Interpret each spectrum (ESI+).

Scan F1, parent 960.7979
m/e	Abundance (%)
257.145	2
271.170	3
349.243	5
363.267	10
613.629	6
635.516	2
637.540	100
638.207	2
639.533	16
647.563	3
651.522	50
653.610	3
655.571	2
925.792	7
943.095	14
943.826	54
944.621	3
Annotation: Best ion formula, uncertain: C62H106NO6+. Likely class: Glycerolipids. Estimated probability 0.86. Retention 27.7 min.
Annotated peaks: 651.522: C42H69NO4+• | 639.533: C42H71O4+ | 637.540: C39H73O6+ | 613.629: C43H81O+ | 363.267: C26H35O+

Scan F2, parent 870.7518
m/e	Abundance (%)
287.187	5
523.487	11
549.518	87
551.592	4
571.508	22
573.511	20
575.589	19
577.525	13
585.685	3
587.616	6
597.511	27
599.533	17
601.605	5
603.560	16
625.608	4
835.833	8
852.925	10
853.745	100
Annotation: Ion formula C55H100NO6+; adduct and structure open. Retention 27.4 min.

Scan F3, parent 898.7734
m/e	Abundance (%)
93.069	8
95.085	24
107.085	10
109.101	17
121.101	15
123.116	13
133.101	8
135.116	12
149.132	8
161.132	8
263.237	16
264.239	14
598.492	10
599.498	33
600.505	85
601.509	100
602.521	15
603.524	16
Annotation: Ion formula C57H102NO6+; adduct and structure open. The selected precursor is its M+2 isotope peak. Retention 27.2 min.

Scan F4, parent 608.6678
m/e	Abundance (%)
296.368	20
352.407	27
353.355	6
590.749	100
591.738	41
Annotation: Best ion formula, uncertain: C41H86NO+. Retention 27.3 min.

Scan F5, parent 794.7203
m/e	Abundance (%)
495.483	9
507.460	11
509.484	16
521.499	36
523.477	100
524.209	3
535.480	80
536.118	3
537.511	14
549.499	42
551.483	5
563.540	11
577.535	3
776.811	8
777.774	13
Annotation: Ion formula C49H96NO6+; adduct and structure open. Retention 27.3 min.

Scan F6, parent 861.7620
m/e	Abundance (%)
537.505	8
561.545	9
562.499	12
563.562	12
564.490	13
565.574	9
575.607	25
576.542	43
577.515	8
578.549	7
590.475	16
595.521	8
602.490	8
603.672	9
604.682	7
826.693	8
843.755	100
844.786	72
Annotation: Best ion formula, uncertain: C53H101N2O6+. This ion alone may not settle the call. Retention 27.4 min.

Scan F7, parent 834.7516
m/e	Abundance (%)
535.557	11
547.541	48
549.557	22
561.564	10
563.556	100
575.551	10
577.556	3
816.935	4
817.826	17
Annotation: Best ion formula, uncertain: C52H100NO6+. This scan alone may not settle the call. Retention 27.5 min.

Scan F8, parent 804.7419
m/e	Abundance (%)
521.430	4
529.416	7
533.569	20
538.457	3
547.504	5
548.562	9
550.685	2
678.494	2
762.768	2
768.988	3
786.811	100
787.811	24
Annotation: Best ion formula, uncertain: C51H98NO5+. This ion alone may not settle the call. Retention 27.7 min.

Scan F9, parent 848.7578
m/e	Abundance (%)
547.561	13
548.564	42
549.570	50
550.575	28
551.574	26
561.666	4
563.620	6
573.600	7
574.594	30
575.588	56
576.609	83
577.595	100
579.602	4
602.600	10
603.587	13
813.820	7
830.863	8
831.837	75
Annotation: Best ion formula, uncertain: C53H100NO6+. The selected precursor is its M+2 isotope peak. Retention 27.5 min.

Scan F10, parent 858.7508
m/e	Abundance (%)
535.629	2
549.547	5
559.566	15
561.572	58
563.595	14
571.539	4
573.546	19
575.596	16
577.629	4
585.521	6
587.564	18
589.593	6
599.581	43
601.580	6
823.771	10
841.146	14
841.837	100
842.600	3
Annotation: Best ion formula, uncertain: C54H100NO6+. This scan alone may not settle the call. Retention 27.3 min.

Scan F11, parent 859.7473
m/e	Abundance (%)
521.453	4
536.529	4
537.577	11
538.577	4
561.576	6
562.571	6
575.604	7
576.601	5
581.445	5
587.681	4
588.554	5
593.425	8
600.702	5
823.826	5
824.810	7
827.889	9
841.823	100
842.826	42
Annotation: Best ion formula, uncertain: C53H99N2O6+. This ion alone may not settle the call. Retention 27.0 min.

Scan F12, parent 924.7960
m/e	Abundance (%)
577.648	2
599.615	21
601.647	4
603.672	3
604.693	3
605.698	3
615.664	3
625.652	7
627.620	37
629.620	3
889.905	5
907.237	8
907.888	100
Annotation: Ion formula C59H106NO6+; adduct and structure open. This scan alone may not settle the call. Much of the strong signal is not assigned to this ion. Retention 27.6 min.

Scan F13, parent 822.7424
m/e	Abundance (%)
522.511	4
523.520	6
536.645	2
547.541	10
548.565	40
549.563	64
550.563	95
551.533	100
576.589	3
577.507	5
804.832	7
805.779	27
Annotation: Best ion formula, uncertain: C51H98NO6+. The selected precursor is its M+2 isotope peak. Retention 27.4 min.

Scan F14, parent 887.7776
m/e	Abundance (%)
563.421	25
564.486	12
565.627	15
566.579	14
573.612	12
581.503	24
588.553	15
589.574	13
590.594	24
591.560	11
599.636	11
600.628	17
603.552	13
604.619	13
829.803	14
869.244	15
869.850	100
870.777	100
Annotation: Best ion formula, uncertain: C55H103N2O6+. This ion alone may not settle the call. Retention 27.4 min.

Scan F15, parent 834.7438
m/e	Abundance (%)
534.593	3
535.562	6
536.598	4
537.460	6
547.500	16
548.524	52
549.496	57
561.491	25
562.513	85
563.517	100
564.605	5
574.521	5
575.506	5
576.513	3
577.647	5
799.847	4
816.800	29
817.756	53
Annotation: Best ion formula, uncertain: C52H98NO6+. The selected precursor is its M+2 isotope peak. Retention 27.1 min.

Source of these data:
Source given for the study: soil microbial community
Mass spectrometer: LTQ Orbitrap Velos Pro
Study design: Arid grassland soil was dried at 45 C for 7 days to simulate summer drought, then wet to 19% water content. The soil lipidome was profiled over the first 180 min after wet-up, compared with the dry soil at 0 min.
Material: arid grassland soil
Treatment: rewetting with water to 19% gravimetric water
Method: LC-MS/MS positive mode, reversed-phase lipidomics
Time: 10 min after wet-up
Dataset: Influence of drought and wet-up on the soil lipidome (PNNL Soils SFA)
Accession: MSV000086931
